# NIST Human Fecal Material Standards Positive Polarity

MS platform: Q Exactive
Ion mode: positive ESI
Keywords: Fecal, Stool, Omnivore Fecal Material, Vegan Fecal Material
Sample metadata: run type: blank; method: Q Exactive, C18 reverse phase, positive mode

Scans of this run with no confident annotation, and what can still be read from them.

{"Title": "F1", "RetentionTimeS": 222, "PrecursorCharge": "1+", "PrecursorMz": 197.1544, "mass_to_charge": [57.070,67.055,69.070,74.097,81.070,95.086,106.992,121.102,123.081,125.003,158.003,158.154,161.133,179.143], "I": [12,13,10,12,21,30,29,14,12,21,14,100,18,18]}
Ion formula C12H21O2+; adduct and structure open. Some main peaks are unassigned, so the spectrum may be mixed.

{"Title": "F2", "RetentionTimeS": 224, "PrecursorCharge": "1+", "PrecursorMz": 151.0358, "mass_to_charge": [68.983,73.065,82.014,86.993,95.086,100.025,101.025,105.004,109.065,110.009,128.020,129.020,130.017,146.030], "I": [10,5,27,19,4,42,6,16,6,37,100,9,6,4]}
Reads as magnesium adduct ion (MgC5H7N2O2+). (p = 0.79)

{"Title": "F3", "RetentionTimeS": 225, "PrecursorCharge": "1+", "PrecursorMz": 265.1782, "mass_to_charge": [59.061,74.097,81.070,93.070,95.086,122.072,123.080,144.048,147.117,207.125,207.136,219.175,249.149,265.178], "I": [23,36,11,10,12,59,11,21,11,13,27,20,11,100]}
Fragments with one fitting formula: 122.072 C6H8N3+, 95.086 C7H11+, 93.070 C7H9+, 81.070 C6H9+, 74.097 C4H12N+, 59.061 C2H7N2+. Formula: undetermined. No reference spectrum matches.

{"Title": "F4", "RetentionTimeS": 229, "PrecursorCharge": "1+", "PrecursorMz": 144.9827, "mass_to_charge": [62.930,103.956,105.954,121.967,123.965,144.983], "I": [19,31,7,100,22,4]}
Likely inorganic or metal-containing ion. (p = 0.80)

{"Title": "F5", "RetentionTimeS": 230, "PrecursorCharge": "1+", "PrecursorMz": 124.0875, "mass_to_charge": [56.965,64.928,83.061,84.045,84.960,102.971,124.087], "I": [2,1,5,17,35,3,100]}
Ion formula probably C6H10N3+. This spectrum alone may not be enough to confirm it.

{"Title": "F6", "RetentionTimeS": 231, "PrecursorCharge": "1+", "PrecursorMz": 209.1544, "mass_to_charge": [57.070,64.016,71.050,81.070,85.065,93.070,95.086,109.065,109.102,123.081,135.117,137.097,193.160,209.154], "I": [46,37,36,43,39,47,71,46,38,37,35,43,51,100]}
Fragments with one fitting formula: 137.097 C9H13O+, 135.117 C10H15+, 123.081 C8H11O+, 109.102 C8H13+, 109.065 C7H9O+, 95.086 C7H11+, 93.070 C7H9+, 85.065 C5H9O+, 81.070 C6H9+, 71.050 C4H7O+, 57.070 C4H9+. Formula: undetermined. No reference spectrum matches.

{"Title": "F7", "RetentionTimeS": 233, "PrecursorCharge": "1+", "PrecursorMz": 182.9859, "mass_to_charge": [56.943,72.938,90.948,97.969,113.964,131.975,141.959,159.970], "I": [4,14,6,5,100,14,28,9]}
Likely inorganic or metal-containing ion. (p = 0.80)

{"Title": "F8", "RetentionTimeS": 233, "PrecursorCharge": "1+", "PrecursorMz": 135.1021, "mass_to_charge": [72.081,73.065,79.015,89.060,91.054,91.887,93.070,107.086,108.954], "I": [10,100,4,14,17,5,7,5,4], "annotation": ["","C4H9O+ from *CCOCC","","C4H9O2+ (loss of C2H6O)","","","","",""]}
[M+H]+ of C6H14O3, probably 2-(2-Ethoxyethoxy)ethanol, CCOCCOCCO. A better scan would help confirm this. (p = 0.78).
Candidates for C6H14O3 [M+H]+, with the chance of each: 2-(2-Ethoxyethoxy)ethanol, CCOCCOCCO (0.78); none of these (0.22)

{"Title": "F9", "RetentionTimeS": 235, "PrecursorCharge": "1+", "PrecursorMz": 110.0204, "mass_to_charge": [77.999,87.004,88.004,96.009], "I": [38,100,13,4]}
Reads as magnesium adduct ion (MgC2H4N3O+). A better scan would help confirm this. (p = 0.89)

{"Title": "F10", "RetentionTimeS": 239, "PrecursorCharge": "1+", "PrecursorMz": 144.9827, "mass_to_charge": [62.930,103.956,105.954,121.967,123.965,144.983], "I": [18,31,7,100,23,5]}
Likely inorganic or metal-containing ion. (p = 0.80)

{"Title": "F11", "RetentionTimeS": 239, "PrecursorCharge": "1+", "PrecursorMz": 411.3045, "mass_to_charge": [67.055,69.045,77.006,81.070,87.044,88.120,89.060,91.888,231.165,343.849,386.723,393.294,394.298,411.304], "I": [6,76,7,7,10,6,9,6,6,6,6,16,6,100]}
Precursor loses H2O to 393.294. Fragments with one fitting formula: 89.060 C4H9O2+, 87.044 C4H7O2+, 81.070 C6H9+, 69.045 C3H5N2+, 67.055 C5H7+. Candidate ion formulas, none certain: C23H43N2O2S+ (score 0.29, explains 53%). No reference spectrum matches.

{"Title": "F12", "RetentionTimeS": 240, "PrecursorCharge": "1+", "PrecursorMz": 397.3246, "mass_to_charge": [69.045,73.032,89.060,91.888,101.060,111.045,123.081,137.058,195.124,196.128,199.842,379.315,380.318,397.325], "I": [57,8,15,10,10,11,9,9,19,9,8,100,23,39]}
Precursor loses H2O to 379.315. Fragments with one fitting formula: 123.081 C8H11O+, 111.045 C6H7O2+, 101.060 C5H9O2+, 89.060 C4H9O2+, 69.045 C3H5N2+. Formula: undetermined. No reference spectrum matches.

{"Title": "F13", "RetentionTimeS": 240, "PrecursorCharge": "1+", "PrecursorMz": 158.1543, "mass_to_charge": [57.070,90.977,102.092,103.095,113.964,158.154], "I": [9,4,40,3,2,100], "annotation": ["C4H9+","","C5H12NO+ (loss of C4H8)","","","precursor"]}
Ion formula C9H20NO+; adduct and structure open. A better scan would help confirm this. (p = 0.98)

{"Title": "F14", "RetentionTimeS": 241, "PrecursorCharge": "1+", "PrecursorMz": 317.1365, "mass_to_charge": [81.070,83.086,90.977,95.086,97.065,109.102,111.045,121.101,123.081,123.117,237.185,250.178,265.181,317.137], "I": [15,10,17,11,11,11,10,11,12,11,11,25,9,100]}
Fragments with one fitting formula: 123.117 C9H15+, 123.081 C8H11O+, 121.101 C9H13+, 111.045 C6H7O2+, 109.102 C8H13+, 97.065 C6H9O+, 95.086 C7H11+, 83.086 C6H11+, 81.070 C6H9+. Formula: undetermined. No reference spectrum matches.

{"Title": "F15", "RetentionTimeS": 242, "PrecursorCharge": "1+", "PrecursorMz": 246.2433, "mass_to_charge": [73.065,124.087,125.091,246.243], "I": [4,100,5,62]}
Ion formula probably C14H32NO2+.

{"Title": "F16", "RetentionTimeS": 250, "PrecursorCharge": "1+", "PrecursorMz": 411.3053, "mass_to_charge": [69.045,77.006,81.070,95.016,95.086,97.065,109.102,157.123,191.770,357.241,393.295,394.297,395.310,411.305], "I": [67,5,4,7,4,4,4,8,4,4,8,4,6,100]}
Precursor loses H2O to 393.295. Fragments with one fitting formula: 109.102 C8H13+, 95.086 C7H11+, 81.070 C6H9+, 69.045 C3H5N2+. Candidate ion formulas, none certain: C23H43N2O2S+ (score 0.28, explains 65%). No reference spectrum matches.

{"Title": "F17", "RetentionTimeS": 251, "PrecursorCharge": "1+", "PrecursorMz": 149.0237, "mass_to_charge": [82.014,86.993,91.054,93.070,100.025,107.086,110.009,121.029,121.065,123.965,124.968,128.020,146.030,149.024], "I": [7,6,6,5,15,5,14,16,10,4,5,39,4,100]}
Ion formula C8H5O3+; adduct and structure open. A better scan would help confirm this.

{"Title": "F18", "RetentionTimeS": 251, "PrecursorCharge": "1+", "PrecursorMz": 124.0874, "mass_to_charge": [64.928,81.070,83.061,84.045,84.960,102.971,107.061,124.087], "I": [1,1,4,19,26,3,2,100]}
Ion formula probably C6H10N3+. This spectrum alone may not be enough to confirm it.

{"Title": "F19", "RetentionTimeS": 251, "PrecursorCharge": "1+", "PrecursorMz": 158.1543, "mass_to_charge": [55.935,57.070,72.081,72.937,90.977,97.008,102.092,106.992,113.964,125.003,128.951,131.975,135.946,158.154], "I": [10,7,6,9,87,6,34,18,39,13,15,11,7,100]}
C9H20NO+; most likely C9H19NO as [M+H]+. No structure assigned. Some main peaks are unassigned, so the spectrum may be mixed.

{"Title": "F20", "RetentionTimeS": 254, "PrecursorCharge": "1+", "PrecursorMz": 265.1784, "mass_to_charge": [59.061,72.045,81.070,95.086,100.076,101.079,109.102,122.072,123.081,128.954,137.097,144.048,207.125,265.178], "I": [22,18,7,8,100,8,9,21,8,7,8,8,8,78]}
Fragments with one fitting formula: 123.081 C8H11O+, 122.072 C6H8N3+, 109.102 C8H13+, 100.076 C5H10NO+, 95.086 C7H11+, 81.070 C6H9+, 72.045 C3H6NO+, 59.061 C2H7N2+. Candidate ion formulas, none certain: C12H21N6O+ (score 0.48, explains 76%). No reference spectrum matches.

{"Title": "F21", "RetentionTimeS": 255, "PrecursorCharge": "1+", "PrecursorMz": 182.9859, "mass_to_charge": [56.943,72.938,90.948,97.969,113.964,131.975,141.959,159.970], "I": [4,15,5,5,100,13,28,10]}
Likely inorganic or metal-containing ion. (p = 0.80)

{"Title": "F22", "RetentionTimeS": 258, "PrecursorCharge": "1+", "PrecursorMz": 348.2751, "mass_to_charge": [81.070,85.101,95.086,99.081,113.096,121.102,139.112,161.133,165.128,185.118,277.217,295.227,296.231,313.238], "I": [18,27,40,13,25,23,18,14,16,16,54,100,20,31], "annotation": ["C6H9+","C6H13+","C7H11+","C6H11O+","C7H13O+","C9H13+","C9H15O+","C12H17+","C11H17O+","C10H17O3+","C18H29O2+ (loss of H9NO3)","C18H31O3+ (loss of 2 H2O + NH3)","","C18H33O4+ (loss of H2O + NH3)"]}
Tentatively the lipid FA 18:1;O3 (C18H34O5, [M+NH4]+). (p = 0.55)

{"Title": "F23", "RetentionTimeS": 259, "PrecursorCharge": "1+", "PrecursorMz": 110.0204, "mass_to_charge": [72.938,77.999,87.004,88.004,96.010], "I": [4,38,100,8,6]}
Reads as magnesium adduct ion (MgC2H4N3O+). A better scan would help confirm this. (p = 0.89)

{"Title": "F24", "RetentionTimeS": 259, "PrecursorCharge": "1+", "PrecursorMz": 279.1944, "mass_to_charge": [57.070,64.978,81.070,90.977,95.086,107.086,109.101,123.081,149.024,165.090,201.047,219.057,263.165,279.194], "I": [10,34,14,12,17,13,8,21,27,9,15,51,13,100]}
Fragments with one fitting formula: 123.081 C8H11O+, 109.101 C8H13+, 107.086 C8H11+, 95.086 C7H11+, 81.070 C6H9+, 57.070 C4H9+. Formula: undetermined. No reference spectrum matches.

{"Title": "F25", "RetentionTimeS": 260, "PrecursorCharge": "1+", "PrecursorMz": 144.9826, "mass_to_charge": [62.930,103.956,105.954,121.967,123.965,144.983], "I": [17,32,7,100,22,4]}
Likely inorganic or metal-containing ion. (p = 0.80)

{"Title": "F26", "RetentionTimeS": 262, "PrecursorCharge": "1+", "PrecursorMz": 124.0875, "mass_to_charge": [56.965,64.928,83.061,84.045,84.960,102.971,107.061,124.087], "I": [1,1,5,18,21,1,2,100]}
Ion formula probably C6H10N3+. This spectrum alone may not be enough to confirm it.

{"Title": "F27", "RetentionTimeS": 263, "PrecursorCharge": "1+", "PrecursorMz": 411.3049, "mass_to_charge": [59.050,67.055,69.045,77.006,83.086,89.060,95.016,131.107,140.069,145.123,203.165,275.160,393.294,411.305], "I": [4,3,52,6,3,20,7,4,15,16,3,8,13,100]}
Precursor loses H2O to 393.294. Fragments with one fitting formula: 145.123 C8H17O2+, 131.107 C7H15O2+, 89.060 C4H9O2+, 83.086 C6H11+, 69.045 C3H5N2+, 67.055 C5H7+, 59.050 C3H7O+. Candidate ion formulas, none certain: C23H43N2O2S+ (score 0.27, explains 74%). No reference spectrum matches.

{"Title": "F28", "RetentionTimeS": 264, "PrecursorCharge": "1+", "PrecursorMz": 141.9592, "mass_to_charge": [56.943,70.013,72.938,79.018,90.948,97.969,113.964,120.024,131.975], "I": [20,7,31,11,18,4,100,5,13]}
Likely inorganic or metal-containing ion. (p = 0.80)

{"Title": "F29", "RetentionTimeS": 264, "PrecursorCharge": "1+", "PrecursorMz": 199.1703, "mass_to_charge": [57.034,57.070,67.055,71.050,81.070,83.086,85.065,95.086,109.102,115.980,123.117,128.951,131.975,158.962], "I": [33,46,39,43,64,29,54,84,94,47,42,100,99,31], "annotation": ["C3H5O+","C4H9+","C5H7+","C4H7O+","C6H9+","C6H11+","C5H9O+","C7H11+","C8H13+ (loss of C4H10O2)","","C9H15+ (loss of C3H8O2)","","",""]}
Ion formula C12H23O2+; adduct and structure open. (p = 1.00)
